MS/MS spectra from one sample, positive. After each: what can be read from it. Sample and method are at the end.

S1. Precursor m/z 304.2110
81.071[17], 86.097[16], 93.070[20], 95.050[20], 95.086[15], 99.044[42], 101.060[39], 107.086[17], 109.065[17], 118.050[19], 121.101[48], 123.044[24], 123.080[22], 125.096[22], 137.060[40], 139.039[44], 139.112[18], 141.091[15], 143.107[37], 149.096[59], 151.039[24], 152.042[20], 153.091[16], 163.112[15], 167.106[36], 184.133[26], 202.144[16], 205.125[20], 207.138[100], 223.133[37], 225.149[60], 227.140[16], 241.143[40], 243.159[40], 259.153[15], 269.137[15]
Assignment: Losses from the precursor: C2H7N to 259.153. Candidate ion formulas, none certain: C15H30NO5+ 0.87. Assuming C15H30NO5+: fragments: 259.153 C13H23O5+, 243.159 C13H23O4+, 241.143 C13H21O4+, 225.149 C13H21O3+, 223.133 C13H19O3+, 207.138 C13H19O2+, 202.144 C10H20NO3+, 184.133 C10H18NO2+, 167.106 C10H15O2+, 163.112 C11H15O+, 153.091 C9H13O2+, 151.039 C8H7O3+, 149.096 C10H13O+, 143.107 C8H15O2+, 141.091 C8H13O2+, 139.112 C9H15O+, 139.039 C7H7O3+, 137.060 C8H9O2+, 125.096 C8H13O+, 123.044 C7H7O2+, 121.101 C9H13+, 118.050 C4H8NO3+, 109.065 C7H9O+, 107.086 C8H11+, 101.060 C5H9O2+, 99.044 C5H7O2+, 95.086 C7H11+, 95.050 C6H7O+, 93.070 C7H9+, 86.097 C5H12N+, 81.071 C6H9+. RT 2.1 min.

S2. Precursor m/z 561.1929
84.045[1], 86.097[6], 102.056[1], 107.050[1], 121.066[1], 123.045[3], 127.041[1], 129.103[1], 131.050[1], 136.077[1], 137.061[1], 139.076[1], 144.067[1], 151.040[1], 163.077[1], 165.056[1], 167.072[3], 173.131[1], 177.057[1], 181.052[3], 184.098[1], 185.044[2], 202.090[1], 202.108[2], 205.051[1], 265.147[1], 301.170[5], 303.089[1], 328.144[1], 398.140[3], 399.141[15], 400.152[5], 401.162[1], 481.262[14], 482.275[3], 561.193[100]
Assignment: Losses from the precursor: C6H10O5 to 399.141. Low-mass fragments fit 102.056 C4H8NO2+, 86.097 C5H12N+. RT 2.1 min.

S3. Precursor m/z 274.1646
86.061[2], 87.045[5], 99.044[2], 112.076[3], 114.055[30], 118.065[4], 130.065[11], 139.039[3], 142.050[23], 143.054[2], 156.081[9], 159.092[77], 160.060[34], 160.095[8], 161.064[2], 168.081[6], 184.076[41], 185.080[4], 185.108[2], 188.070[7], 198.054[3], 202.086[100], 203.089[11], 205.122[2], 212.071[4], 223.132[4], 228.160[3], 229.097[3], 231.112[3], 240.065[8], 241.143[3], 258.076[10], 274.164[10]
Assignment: Low-mass fragments fit 159.092 C10H11N2+, 142.050 C6H8NO3+, 114.055 C5H8NO2+. RT 2.1 min.

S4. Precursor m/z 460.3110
87.045[5] <C4H7O2+>, 89.060[100] <C4H9O2+>, 90.063[5], 131.070[3], 133.086[88] <C6H13O3+>, 134.089[7], 177.112[33] <C8H17O4+>, 178.116[3], 221.138[6] <C10H21O5+>, 265.142[6], 283.175[3], 327.201[4] <C14H31O8+>, 371.227[4], 415.253[44] <C18H39O10+ loss of C2H7N>, 416.257[11], 460.311[17] <precursor>
Assignment: [M+NH4]+ of C20H42O10; best candidate, uncertain: PEG-10EO, CCOCCOCCOCCOCCOCCOCCOCCOCCOCCO. Likely class: Organooxygen compounds. (p = 0.55). RT 2.1 min.
Candidates for C20H42O10 [M+NH4]+, with the chance of each: PEG-10EO, CCOCCOCCOCCOCCOCCOCCOCCOCCOCCO, p=55% | other, p=45%

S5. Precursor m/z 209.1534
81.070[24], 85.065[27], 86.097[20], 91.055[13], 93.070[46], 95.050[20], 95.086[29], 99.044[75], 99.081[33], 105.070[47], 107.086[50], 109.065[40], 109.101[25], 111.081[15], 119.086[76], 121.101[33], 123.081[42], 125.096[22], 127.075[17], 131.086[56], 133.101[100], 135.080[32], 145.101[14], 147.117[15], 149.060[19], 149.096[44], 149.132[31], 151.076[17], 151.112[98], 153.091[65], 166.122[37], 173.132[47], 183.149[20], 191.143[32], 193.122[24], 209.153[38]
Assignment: Losses from the precursor: H2O to 191.143, 2 H2O to 173.132, C4H8 to 153.091, C2H4O2 to 149.132. Low-mass fragments fit 149.132 C11H17+, 147.117 C11H15+, 133.101 C10H13+, 127.075 C7H11O2+, 125.096 C8H13O+, 121.101 C9H13+, 119.086 C9H11+, 111.081 C7H11O+, 109.101 C8H13+, 109.065 C7H9O+, 107.086 C8H11+, 105.070 C8H9+, 99.081 C6H11O+, 99.044 C5H7O2+, 95.086 C7H11+, 95.050 C6H7O+, 93.070 C7H9+, 91.055 C7H7+, 86.097 C5H12N+, 85.065 C5H9O+, 81.070 C6H9+. RT 2.2 min.

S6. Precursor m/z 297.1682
93.070[2] <C7H9+>, 95.050[6] <C6H7O+>, 95.086[2] <C7H11+>, 97.065[4] <C6H9O+>, 99.044[7] <C5H7O2+>, 107.086[2] <C8H11+>, 109.065[5] <C7H9O+>, 111.081[3] <C7H11O+>, 123.081[3], 125.060[2] <C7H9O2+>, 125.096[2] <C8H13O+>, 127.112[3] <C8H15O+>, 133.101[2] <C10H13+>, 135.080[2] <C9H11O+>, 137.060[3] <C8H9O2+>, 137.096[2] <C9H13O+>, 139.075[2] <C8H11O2+>, 149.060[2] <C9H9O2+>, 149.096[2] <C10H13O+>, 151.075[2] <C9H11O2+>, 153.091[3] <C9H13O2+>, 155.107[2] <C9H15O2+>, 161.096[2] <C11H13O+>, 165.091[2], 177.091[2] <C11H13O2+>, 181.049[10], 181.088[2], 195.101[2] <C11H15O3+>, 203.106[2], 221.120[2], 237.028[2], 263.133[2], 279.127[2], 279.163[2], 281.142[3], 297.167[100] <precursor>
Assignment: Ion formula probably C14H26NaO5+. (p = 0.68). RT 2.2 min.

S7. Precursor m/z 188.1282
79.055[7] <C6H7+>, 81.070[4] <C6H9+>, 83.086[12] <C6H11+>, 84.081[2], 86.061[2], 93.070[6] <C7H9+ loss of C2H9NO3>, 97.102[23] <C7H13+ loss of C2H5NO3>, 100.112[3], 107.086[30] <C8H11+ loss of CH7NO3>, 108.089[3], 109.101[3], 111.081[5] <C7H11O+ loss of C2H7NO2>, 124.112[13] <C8H14N+ loss of CH2O2 + H2O>, 125.096[39] <C8H13O+ loss of CH5NO2>, 126.100[4], 135.080[23] <C9H11O+ loss of 2 H2O + NH3>, 136.084[3], 142.123[20] <C8H16NO+ loss of CH2O2>, 143.126[2], 152.107[7] <C9H14NO+ loss of 2 H2O>, 153.091[20] <C9H13O2+ loss of H2O + NH3>, 154.094[3], 161.096[3], 170.117[100] <C9H16NO2+ loss of H2O>, 171.102[5] <C9H15O3+ loss of NH3>, 171.120[15]
Assignment: [M+H]+ of C9H17NO3; best candidate, uncertain: 9-amino-9-oxononanoic acid, NC(=O)CCCCCCCC(=O)O. Likely class: Fatty Acyls. (p = 0.52). RT 2.2 min.
Candidates for C9H17NO3 [M+H]+, with the chance of each: 9-amino-9-oxononanoic acid, NC(=O)CCCCCCCC(=O)O, p=52% | 8-amino-7-oxononanoic acid, CC(N)C(=O)CCCCCC(=O)O, p=7% | 8-amino-2-methyl-8-oxooctanoic acid, CC(CCCCCC(N)=O)C(=O)O, p=5% | other, p=36%

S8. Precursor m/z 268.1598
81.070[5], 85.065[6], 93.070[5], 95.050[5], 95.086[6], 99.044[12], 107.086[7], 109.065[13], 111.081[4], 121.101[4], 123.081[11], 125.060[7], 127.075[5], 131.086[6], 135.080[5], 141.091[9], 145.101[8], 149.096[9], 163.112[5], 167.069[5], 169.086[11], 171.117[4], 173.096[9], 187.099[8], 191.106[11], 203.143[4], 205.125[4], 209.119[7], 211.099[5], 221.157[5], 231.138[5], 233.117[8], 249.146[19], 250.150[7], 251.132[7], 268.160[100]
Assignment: Low-mass fragments fit 107.086 C8H11+, 95.086 C7H11+, 93.070 C7H9+, 81.070 C6H9+. RT 2.2 min.

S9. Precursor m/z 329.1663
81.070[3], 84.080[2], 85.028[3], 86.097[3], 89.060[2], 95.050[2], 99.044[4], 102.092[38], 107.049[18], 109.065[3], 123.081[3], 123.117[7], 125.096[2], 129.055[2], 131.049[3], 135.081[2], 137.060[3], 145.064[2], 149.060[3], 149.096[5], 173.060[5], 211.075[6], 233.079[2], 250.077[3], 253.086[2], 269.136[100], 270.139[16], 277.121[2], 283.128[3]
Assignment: Low-mass fragments fit 123.117 C9H15+, 107.049 C7H7O+, 102.092 C5H12NO+. RT 2.2 min.

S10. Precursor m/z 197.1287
81.070[3], 91.055[3], 93.070[4] <C7H9+>, 95.049[5] <C6H7O+>, 95.086[5] <C7H11+>, 109.065[2], 109.101[25] <C8H13+ loss of C2H4N2O2>, 110.105[3], 119.086[5] <C9H11+ loss of CH6N2O2>, 123.044[3], 136.112[3], 137.096[100] <C9H13O+ loss of CH4N2O>, 138.099[12], 139.112[11] <C9H15O+ loss of CH2N2O>, 140.047[15], 154.122[65] <C9H16NO+ loss of HNCO>, 155.070[4], 155.126[8], 180.101[4], 197.129[18] <precursor>
Assignment: Ion C10H17N2O2+, likely [M+H]+ of C10H16N2O2; structure open. (p = 0.72). RT 2.3 min.

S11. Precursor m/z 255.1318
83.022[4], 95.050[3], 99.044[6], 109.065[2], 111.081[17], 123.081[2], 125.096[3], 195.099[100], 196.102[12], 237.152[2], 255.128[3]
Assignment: Low-mass fragments fit 111.081 C7H11O+, 99.044 C5H7O2+. RT 2.3 min.

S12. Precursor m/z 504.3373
87.045[8] <C4H7O2+>, 89.060[100] <C4H9O2+>, 90.063[5], 131.070[3], 133.086[87] <C6H13O3+>, 134.089[7], 175.096[2], 177.112[30] <C8H17O4+>, 178.116[3], 221.138[6] <C10H21O5+>, 283.175[3], 371.226[2], 415.253[2], 459.279[29] <C20H43O11+ loss of C2H7N>, 460.282[8], 504.337[16] <precursor>
Assignment: [M+NH4]+ of C22H46O11; best candidate, uncertain: CCOCCOCCOCCOCCOCCOCCOCCOCCOCCOCCO. Likely class: Organooxygen compounds. (p = 0.64). RT 2.3 min.
Candidates for C22H46O11 [M+NH4]+, with the chance of each: CCOCCOCCOCCOCCOCCOCCOCCOCCOCCOCCO, p=64% | OCCOCCOCCOCCOCCCCOCCOCCOCCOCCOCCO, p=3% | other, p=33%

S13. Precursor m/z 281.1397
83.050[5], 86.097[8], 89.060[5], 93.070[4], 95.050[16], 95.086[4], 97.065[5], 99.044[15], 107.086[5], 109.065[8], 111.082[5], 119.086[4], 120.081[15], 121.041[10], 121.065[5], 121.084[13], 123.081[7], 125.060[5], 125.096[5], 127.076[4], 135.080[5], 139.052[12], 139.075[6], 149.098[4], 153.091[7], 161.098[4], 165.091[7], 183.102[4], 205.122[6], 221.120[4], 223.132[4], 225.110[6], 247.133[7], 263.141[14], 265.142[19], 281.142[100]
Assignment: Losses from the precursor: C2H4O2 to 221.120, C5H8O4 to 149.098. Low-mass fragments fit 135.080 C9H11O+, 127.076 C7H11O2+, 125.096 C8H13O+, 125.060 C7H9O2+, 121.065 C8H9O+, 120.081 C8H10N+, 119.086 C9H11+, 109.065 C7H9O+, 107.086 C8H11+, 99.044 C5H7O2+, 97.065 C6H9O+, 95.086 C7H11+, 95.050 C6H7O+, 93.070 C7H9+, 89.060 C4H9O2+, 86.097 C5H12N+, 83.050 C5H7O+. RT 2.3 min.

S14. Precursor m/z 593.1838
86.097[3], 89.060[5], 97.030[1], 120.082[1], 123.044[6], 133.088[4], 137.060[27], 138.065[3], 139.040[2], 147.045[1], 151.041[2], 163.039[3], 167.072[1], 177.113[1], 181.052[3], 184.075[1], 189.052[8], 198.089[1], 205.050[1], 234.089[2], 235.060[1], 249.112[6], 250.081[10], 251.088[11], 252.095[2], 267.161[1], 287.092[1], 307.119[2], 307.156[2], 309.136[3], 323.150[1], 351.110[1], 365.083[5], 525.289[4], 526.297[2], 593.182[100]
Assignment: Low-mass fragments fit 123.044 C7H7O2+, 89.060 C4H9O2+, 86.097 C5H12N+. RT 2.3 min.

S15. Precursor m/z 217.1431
79.055[27] <C6H7+>, 80.058[2], 81.070[15] <C6H9+>, 83.050[5] <C5H7O+>, 83.086[27] <C6H11+>, 84.089[2], 95.086[3], 97.102[83] <C7H13+>, 98.105[7], 101.096[2], 107.086[32] <C8H11+>, 108.089[3], 125.096[52] <C8H13O+ loss of C3H8O3>, 126.099[6], 129.070[7] <C10H9+ loss of CH12O4>, 131.085[15] <C10H11+ loss of CH10O4>, 139.112[2], 141.070[8], 143.107[8] <C8H15O2+ loss of C3H6O2>, 151.075[3], 156.056[2], 157.065[10], 158.073[4], 159.080[18], 161.096[2], 169.064[7], 170.072[2], 174.067[22], 175.075[8], 183.102[2], 186.067[6], 187.075[4], 189.091[61], 191.106[5], 201.091[25], 217.143[100] <precursor>
Assignment: Ion C11H21O4+, likely [M+H]+ of C11H20O4; structure open. (p = 0.81). RT 2.3 min.

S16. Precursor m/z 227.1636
81.070[11] <C6H9+>, 85.065[15] <C5H9O+>, 93.070[16] <C7H9+>, 95.086[14] <C7H11+>, 99.044[27] <C5H7O2+>, 99.081[25] <C6H11O+>, 105.070[10] <C8H9+>, 107.086[18] <C8H11+>, 109.065[10] <C7H9O+>, 109.101[37] <C8H13+>, 111.081[12] <C7H11O+>, 114.092[10], 119.086[17] <C9H11+>, 121.101[18] <C9H13+>, 123.081[100], 123.117[9] <C9H15+>, 124.084[11], 125.096[14] <C8H13O+>, 127.075[15] <C7H11O2+>, 127.112[23] <C8H15O+>, 131.086[10] <C10H11+ loss of C3H12O3>, 133.101[35] <C10H13+ loss of C3H10O3>, 135.080[16], 141.091[13] <C8H13O2+ loss of C5H10O>, 149.096[11] <C10H13O+ loss of C3H10O2>, 149.132[16] <C11H17+ loss of C2H6O3>, 151.112[67] <C10H15O+ loss of C3H8O2>, 152.115[9], 153.091[12] <C9H13O2+ loss of C4H10O>, 164.070[11], 167.143[9] <C11H19O+ loss of C2H4O2>, 173.132[24] <C13H17+ loss of 3 H2O>, 182.117[37], 191.143[30] <C13H19O+ loss of 2 H2O>, 209.153[66] <C13H21O2+ loss of H2O>, 210.157[12]
Assignment: Ion C13H23O3+, likely [M+H]+ of C13H22O3; structure open. (p = 0.89). RT 2.4 min.
Candidates for C13H22O3 [M+H]+, with the chance of each: 6,6-dimethyl-2,5,10-undecanetrione, CC(=O)CCCC(C)(C)C(=O)CCC(C)=O, p=17% | other, p=83%

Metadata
Organism: Homo sapiens
Instrument: Q Exactive
Material: skin swab
Data set: Wide MS Course Group 5 Person 1 through 2
Tags: Human Skin, Metabolomics, Meta-metabolimcs
Repository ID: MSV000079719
